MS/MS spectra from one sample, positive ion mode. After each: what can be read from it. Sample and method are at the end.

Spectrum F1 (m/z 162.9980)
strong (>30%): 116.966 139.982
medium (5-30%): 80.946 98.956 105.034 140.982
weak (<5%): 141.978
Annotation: Reads as inorganic or metal-containing ion. (p = 0.80). Elutes at 1.4 min.

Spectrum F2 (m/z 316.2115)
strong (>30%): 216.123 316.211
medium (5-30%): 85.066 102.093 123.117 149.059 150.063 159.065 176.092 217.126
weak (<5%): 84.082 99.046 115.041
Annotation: C16H30NO5+; most likely C16H29NO5 as [M+H]+. No structure assigned. A better scan would help confirm this. (p = 0.92). Elutes at 1.4 min.
Fragment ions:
  m/z 123.117 C9H15+
  m/z 149.059 C9H9O2+
  m/z 159.065 C7H11O4+
  m/z 176.092 C7H14NO4+
  m/z 216.123 C10H18NO4+
  m/z 316.211 C16H30NO5+ precursor
Structure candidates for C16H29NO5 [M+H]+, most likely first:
  COC(=O)CCC(=O)OCCN1C(C)(C)CC(O)CC1(C)C 0.44
  C=C(CC(=O)OC)OOCCN1C(C)(C)CC(O)CC1(C)C 0.05
  COC(=O)CCC(=O)OCCN1C(C)(C)CCC(O)C1(C)C 0.03
  none of these 0.48

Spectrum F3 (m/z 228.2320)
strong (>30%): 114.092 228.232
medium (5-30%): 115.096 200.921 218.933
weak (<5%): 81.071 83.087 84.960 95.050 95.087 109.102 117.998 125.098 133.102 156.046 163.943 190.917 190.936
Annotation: Tentative composition C14H30NO+. A better scan would help confirm this. Elutes at 1.4 min.

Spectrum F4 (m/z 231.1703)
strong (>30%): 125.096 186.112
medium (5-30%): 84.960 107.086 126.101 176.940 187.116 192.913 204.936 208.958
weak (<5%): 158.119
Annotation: Tentative composition C11H23N2O3+. (p = 0.83). Elutes at 1.4 min.
Fragment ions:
  m/z 107.086 C8H11+
  m/z 125.096 C8H13O+
  m/z 158.119 C8H16NO2+
  m/z 186.112 C9H16NO3+

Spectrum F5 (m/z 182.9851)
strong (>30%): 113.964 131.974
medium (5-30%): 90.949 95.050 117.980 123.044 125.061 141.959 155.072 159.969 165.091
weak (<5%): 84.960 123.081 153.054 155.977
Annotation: Reads as iron adduct ion (FeC5H7N2O2+). (p = 0.78). Elutes at 1.4 min.

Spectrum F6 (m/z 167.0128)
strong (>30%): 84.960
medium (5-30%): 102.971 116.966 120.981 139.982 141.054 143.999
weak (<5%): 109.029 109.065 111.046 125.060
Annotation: Reads as inorganic or metal-containing ion. (p = 0.80). Elutes at 1.4 min.

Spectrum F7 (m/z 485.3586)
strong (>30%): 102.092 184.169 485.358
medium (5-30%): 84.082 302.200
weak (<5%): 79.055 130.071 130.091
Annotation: [M+H]+ of C26H48N2O6; best candidate, uncertain: CC1(C)CC(OC(=O)CCC(=O)OC2CC(C)(C)N(CCO)C(C)(C)C2)CC(C)(C)N1CCO. (p = 0.66). Elutes at 1.4 min.
Fragment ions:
  m/z 79.055 C6H7+
  m/z 84.082 C5H10N+
  m/z 102.092 C5H12NO+
  m/z 184.169 C11H22NO+
  m/z 485.358 C26H49N2O6+ precursor
Structure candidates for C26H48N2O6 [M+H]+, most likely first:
  CC1(C)CC(OC(=O)CCC(=O)OC2CC(C)(C)N(CCO)C(C)(C)C2)CC(C)(C)N1CCO 0.66
  CCON1C(C)(C)CC(OC(=O)CCC(=O)OC2CC(C)(C)N(OCC)C(C)(C)C2)CC1(C)C 0.05
  none of these 0.29

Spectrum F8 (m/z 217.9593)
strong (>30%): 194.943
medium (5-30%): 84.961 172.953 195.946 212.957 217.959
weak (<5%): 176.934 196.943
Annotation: Reads as inorganic or metal-containing ion. (p = 0.80). Elutes at 1.4 min.

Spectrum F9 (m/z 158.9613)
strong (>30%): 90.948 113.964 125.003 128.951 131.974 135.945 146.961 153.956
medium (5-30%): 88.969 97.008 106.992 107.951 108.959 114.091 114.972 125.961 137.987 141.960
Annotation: Reads as inorganic or metal-containing ion. (p = 0.80). Elutes at 1.4 min.

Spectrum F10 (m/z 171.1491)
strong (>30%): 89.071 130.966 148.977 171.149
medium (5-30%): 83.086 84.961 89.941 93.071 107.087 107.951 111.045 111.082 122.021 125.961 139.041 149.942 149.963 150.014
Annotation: Tentative composition C9H19N2O+. Some main peaks are unassigned, so the spectrum may be mixed. Elutes at 1.4 min.

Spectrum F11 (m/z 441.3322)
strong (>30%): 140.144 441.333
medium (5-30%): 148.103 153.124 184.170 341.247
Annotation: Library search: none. Ranked ion formulas (unconfirmed): C24H45N2O5+ (77% of fragment height). The first would be C24H44N2O5 as [M+H]+. If C24H45N2O5+: fragments: 341.247 C23H33O2+, 184.170 C11H22NO+, 140.144 C9H18N+. Elutes at 1.4 min.

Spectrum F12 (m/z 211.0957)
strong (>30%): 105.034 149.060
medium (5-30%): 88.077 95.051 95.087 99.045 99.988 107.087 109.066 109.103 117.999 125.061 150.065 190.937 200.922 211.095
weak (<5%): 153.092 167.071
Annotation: Tentatively 2-(2-Hydroxyethoxy)ethyl benzoate, O=C(OCCOCCO)c1ccccc1 or a related isomer (C11H14O4, [M+H]+). Likely class: Benzene and substituted derivatives. (p = 0.52). Elutes at 1.4 min.
Fragment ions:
  m/z 99.045 C5H7O2+
  m/z 105.034 C7H5O+
  m/z 107.087 C8H11+
  m/z 125.061 C7H9O2+
  m/z 149.060 C9H9O2+
  m/z 153.092 C9H13O2+
  m/z 167.071 C9H11O3+
  m/z 211.095 C11H15O4+ precursor
Structure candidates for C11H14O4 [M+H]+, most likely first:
  2-(2-Hydroxyethoxy)ethyl benzoate, O=C(OCCOCCO)c1ccccc1 0.43
  none of these 0.57

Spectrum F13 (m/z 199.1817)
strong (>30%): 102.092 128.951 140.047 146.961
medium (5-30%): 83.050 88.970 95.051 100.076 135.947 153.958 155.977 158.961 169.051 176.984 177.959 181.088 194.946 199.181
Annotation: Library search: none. No confident formula. Low-mass fragments fit 102.092 C5H12NO+, 100.076 C5H10NO+, 83.050 C5H7O+. Elutes at 1.4 min.

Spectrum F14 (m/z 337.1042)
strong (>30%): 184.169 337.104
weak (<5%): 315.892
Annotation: The ion is C18H18NaO5+. Another ion of the same compound would help confirm this. Elutes at 1.4 min.

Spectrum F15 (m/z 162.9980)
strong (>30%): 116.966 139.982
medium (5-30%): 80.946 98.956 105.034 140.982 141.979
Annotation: Reads as inorganic or metal-containing ion. (p = 0.80). Elutes at 1.4 min.

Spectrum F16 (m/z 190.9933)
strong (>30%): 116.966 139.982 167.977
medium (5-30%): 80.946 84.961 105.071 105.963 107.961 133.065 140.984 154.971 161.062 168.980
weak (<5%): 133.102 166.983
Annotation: Reads as inorganic or metal-containing ion. (p = 0.80). Elutes at 1.5 min.

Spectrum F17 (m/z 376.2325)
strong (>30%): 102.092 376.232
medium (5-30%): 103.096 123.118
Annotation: Tentative composition C18H34NO7+. (p = 0.58). Elutes at 1.5 min.
Fragment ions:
  m/z 102.092 C5H12NO+
  m/z 376.232 C18H34NO7+ precursor

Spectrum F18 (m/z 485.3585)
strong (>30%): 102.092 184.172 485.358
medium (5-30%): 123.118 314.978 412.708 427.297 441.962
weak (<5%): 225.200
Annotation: [M+H]+ of C26H48N2O6; best candidate, uncertain: CC1(C)CC(OC(=O)CCC(=O)OC2CC(C)(C)N(CCO)C(C)(C)C2)CC(C)(C)N1CCO. A better scan would help confirm this. (p = 0.60). Elutes at 1.5 min.
Fragment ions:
  m/z 102.092 C5H12NO+
  m/z 123.118 C9H15+
  m/z 485.358 C26H49N2O6+ precursor
Structure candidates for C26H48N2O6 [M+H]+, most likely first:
  CC1(C)CC(OC(=O)CCC(=O)OC2CC(C)(C)N(CCO)C(C)(C)C2)CC(C)(C)N1CCO 0.60
  CCON1C(C)(C)CC(OC(=O)CCC(=O)OC2CC(C)(C)N(OCC)C(C)(C)C2)CC1(C)C 0.04
  none of these 0.36

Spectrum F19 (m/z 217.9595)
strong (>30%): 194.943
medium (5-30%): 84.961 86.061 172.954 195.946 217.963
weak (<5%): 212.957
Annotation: Reads as inorganic or metal-containing ion. (p = 0.80). Elutes at 1.5 min.

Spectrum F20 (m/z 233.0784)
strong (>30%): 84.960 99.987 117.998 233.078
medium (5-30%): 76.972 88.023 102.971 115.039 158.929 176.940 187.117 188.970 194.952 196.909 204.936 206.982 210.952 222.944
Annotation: The ion is C11H14NaO4+. Another ion of the same compound would help confirm this. Some main peaks are unassigned, so the spectrum may be mixed. Elutes at 1.5 min.

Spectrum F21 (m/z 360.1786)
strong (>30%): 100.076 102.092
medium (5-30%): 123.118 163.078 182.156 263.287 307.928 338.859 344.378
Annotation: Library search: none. No confident formula. Low-mass fragments fit 123.118 C9H15+, 102.092 C5H12NO+, 100.076 C5H10NO+. Elutes at 1.5 min.

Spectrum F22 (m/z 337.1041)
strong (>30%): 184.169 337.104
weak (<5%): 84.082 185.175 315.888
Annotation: The ion is C18H18NaO5+. Another ion of the same compound would help confirm this. Elutes at 1.5 min.

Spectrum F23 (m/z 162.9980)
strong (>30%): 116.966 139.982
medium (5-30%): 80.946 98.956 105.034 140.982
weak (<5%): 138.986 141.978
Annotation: Reads as inorganic or metal-containing ion. (p = 0.80). Elutes at 1.5 min.

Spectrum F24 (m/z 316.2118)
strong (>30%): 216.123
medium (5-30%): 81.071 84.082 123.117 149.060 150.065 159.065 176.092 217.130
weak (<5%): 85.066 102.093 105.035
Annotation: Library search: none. Ranked ion formulas (unconfirmed): C16H30NO5+ (48% of fragment height). The first would be C16H29NO5 as [M+H]+. If C16H30NO5+: assigned ions: 216.123 C10H18NO4+, 176.092 C7H14NO4+, 159.065 C7H11O4+, 149.060 C9H9O2+, 123.117 C9H15+, 102.093 C5H12NO+, 85.066 C5H9O+, 84.082 C5H10N+. Elutes at 1.6 min.

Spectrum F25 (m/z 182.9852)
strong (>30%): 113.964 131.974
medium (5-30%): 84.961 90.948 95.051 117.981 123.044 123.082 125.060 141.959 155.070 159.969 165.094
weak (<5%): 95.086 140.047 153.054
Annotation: Reads as iron adduct ion (FeC5H7N2O2+). (p = 0.93). Elutes at 1.6 min.

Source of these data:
Organism or sample type: Homo sapiens
Mass spectrometer: Q Exactive
Preparation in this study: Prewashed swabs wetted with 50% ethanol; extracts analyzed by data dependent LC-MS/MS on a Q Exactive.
Material: skin and surface swab
Extract: 50% ethanol swab
Title: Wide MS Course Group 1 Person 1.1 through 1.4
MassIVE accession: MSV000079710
